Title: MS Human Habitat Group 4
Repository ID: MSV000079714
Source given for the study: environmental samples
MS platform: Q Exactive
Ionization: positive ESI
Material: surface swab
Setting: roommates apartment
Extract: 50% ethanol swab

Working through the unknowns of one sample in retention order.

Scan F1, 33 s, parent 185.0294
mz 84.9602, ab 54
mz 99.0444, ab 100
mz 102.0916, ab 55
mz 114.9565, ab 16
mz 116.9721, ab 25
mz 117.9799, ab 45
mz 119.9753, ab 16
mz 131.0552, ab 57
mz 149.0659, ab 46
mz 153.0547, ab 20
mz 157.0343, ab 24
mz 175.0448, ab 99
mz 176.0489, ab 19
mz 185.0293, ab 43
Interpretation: Neutral losses: CO to 157.0343.

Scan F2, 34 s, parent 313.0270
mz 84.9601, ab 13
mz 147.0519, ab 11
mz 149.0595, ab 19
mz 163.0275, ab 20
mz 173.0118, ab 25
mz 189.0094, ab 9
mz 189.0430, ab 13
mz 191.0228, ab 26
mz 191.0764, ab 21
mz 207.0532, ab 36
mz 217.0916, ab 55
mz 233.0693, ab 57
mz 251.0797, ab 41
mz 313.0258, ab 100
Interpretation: Neutral losses: SO3 to 233.0693.

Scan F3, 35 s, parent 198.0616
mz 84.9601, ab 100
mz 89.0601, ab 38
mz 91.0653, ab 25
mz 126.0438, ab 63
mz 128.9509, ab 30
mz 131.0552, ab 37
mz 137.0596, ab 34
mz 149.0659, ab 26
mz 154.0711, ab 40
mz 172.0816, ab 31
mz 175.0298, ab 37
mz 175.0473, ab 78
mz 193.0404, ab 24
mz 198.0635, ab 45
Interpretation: Neutral losses: CO2 to 154.0711.

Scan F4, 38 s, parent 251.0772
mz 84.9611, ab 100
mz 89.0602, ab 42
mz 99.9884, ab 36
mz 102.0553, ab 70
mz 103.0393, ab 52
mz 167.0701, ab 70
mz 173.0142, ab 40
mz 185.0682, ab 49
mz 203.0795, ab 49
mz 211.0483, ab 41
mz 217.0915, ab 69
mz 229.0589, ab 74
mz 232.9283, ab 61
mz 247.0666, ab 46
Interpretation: By mass alone: 103.0393 C4H7O3+, 102.0553 C4H8NO2+, 89.0602 C4H9O2+. Commonly read as 89.0602 (polyethylene glycol unit), though other structures fit.

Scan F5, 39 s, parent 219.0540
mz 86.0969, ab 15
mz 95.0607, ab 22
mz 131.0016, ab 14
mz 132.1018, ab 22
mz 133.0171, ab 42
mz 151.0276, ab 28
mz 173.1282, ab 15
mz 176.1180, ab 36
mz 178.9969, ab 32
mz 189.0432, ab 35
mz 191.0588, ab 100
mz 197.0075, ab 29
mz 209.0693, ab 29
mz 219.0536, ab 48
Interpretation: Likely calcium adduct ion: CaC7H15O5+. A better scan would help confirm this.

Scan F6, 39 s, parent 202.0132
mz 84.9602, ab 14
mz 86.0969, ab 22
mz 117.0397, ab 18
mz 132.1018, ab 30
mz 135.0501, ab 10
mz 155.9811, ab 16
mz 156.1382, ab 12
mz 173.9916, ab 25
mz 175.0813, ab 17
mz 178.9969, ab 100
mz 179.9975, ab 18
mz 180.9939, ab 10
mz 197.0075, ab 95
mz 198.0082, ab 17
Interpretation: Not annotated.

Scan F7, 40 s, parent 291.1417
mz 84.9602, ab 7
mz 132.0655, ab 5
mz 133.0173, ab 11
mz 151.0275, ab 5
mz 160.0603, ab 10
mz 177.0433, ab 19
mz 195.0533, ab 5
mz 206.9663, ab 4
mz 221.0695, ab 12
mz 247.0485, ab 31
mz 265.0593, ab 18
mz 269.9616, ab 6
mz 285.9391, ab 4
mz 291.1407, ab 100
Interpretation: Ion formula C11H24NaO7+; adduct and structure open. Another ion of the same compound would help confirm this.

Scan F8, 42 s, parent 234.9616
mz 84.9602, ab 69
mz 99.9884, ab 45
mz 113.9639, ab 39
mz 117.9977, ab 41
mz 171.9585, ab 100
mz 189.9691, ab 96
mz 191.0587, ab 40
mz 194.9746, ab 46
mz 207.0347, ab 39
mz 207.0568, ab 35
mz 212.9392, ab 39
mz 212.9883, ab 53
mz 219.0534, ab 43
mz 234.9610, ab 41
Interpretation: Unknown.

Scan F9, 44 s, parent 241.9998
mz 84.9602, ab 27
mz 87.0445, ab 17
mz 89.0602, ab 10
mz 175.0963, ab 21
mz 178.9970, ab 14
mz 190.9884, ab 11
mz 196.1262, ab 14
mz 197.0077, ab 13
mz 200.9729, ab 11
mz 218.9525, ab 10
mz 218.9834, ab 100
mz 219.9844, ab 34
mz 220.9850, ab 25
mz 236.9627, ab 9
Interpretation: No confident match or formula.

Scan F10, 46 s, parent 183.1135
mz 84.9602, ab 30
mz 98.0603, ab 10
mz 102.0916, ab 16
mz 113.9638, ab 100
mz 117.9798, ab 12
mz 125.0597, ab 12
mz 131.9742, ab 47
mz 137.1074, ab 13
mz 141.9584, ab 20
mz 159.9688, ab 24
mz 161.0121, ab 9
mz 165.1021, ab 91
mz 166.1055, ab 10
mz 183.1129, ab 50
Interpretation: Best ion formula, uncertain: C9H15N2O2+. The call may need more than this one scan. Some main peaks are unassigned, so the spectrum may be mixed.

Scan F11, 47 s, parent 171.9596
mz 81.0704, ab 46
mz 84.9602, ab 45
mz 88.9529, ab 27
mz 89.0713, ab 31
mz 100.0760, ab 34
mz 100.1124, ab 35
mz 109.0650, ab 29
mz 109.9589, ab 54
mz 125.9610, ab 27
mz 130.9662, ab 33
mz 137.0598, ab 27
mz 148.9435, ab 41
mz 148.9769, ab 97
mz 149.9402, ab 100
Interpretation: Unassigned.

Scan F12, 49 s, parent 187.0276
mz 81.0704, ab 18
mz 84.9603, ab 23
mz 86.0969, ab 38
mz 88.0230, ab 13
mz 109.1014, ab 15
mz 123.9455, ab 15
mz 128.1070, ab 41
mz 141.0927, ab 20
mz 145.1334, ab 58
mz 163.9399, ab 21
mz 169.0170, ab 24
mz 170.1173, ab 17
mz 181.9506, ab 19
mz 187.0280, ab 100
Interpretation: Neutral losses: H2O to 169.0170.

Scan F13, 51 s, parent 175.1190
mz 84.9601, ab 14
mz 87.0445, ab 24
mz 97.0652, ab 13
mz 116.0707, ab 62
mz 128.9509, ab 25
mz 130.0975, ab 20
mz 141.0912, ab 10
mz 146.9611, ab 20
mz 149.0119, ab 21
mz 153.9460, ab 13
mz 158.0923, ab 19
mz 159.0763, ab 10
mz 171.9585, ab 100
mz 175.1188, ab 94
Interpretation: Ion formula C6H15N4O2+; adduct and structure open.

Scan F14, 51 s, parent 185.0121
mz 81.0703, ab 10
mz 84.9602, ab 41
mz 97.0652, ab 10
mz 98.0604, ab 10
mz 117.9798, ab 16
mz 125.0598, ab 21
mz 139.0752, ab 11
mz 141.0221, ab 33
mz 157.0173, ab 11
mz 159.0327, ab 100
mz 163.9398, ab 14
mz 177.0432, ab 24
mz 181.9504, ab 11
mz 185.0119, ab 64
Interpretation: Neutral losses: CO to 157.0173, CO2 to 141.0221.

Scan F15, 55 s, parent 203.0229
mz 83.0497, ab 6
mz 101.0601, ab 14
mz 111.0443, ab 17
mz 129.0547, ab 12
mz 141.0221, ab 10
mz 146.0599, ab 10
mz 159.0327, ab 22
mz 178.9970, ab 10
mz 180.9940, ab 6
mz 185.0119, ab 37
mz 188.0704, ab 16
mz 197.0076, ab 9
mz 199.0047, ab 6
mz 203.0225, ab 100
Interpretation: Neutral losses: H2O to 185.0119, CO2 to 159.0327. By mass alone: 129.0547 C6H9O3+, 111.0443 C6H7O2+, 83.0497 C5H7O+.
